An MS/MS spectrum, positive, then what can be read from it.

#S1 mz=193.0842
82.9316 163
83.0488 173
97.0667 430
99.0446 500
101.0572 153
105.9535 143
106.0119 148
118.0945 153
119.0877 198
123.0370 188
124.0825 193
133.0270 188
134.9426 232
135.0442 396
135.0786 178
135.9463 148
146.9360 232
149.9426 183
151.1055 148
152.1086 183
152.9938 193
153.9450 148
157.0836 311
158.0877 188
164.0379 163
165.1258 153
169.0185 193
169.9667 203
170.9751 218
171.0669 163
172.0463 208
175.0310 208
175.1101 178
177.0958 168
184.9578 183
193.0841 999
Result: Best ion formula, uncertain: C9H14NaO3+. Much of the strong signal is not assigned to this ion. RT = 40 s

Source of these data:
Instrument: maXis
This injection: run type: blank; method: maXis
Project: UCSF E lenta cultures of 30 isolates
Accession: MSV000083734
